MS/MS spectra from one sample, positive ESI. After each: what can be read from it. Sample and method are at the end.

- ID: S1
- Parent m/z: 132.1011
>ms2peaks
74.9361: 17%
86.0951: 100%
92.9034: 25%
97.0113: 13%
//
Likely formula C6H13NO2 ([M+H]+, ion C6H14NO2+). Likely class: Carboxylic acids and derivatives. Elutes at 499 s.
Peak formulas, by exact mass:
- 86.0951 C5H12N+ (loss of CH2O2)
Candidates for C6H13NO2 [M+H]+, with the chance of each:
- Leucine, CC(C)CC(N)C(=O)O: 34%
- none of these: 66%

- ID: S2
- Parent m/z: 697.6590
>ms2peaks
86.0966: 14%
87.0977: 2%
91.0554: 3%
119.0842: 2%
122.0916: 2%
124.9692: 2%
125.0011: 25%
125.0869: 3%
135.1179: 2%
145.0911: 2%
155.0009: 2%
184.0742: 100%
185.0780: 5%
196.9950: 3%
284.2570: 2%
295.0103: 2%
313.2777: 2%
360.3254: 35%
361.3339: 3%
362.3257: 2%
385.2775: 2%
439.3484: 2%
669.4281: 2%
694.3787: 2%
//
Candidate ion formulas, none certain: C46H85N2O2+, score 0.57. If C46H85N2O2+: fragment formulas: 360.3254 C24H42NO+, 86.0966 C5H12N+. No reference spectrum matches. Elutes at 289 s.

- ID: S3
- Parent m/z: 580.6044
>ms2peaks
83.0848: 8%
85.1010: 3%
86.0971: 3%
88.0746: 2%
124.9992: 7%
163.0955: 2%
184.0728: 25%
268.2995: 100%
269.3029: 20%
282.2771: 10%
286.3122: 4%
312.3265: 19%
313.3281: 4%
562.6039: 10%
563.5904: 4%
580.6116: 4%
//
Likely formula C38H77NO2 ([M+H]+, ion C38H78NO2+). Elutes at 454 s.
Peak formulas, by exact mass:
- 312.3265 C20H42NO+
- 282.2771 C18H36NO+
- 268.2995 C18H38N+
- 83.0848 C6H11+
Candidates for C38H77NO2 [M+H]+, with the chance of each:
- N-[(2S,3R)-3-hydroxyoctadecan-2-yl]icosanamide, CCCCCCCCCCCCCCCCCCCC(=O)NC(C)C(O)CCCCCCCCCCCCCCC: 8%
- N-(1-hydroxyoctadecan-2-yl)icosanamide, CCCCCCCCCCCCCCCCCCCC(=O)NC(CO)CCCCCCCCCCCCCCCC: 5%
- none of these: 87%

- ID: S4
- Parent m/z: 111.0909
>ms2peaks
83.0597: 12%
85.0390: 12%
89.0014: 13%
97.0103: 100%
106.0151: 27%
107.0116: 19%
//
Tentative composition C6H11N2+. This spectrum alone may not be enough to confirm it. Much of the strong signal is not assigned to this ion. Elutes at 479 s.

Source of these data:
Organism or sample type: Mus musculus
Mass spectrometer: maXis
Preparation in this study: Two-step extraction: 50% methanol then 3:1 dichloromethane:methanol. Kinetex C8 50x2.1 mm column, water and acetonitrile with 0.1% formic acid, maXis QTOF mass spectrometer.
Material: heart tissue
Health: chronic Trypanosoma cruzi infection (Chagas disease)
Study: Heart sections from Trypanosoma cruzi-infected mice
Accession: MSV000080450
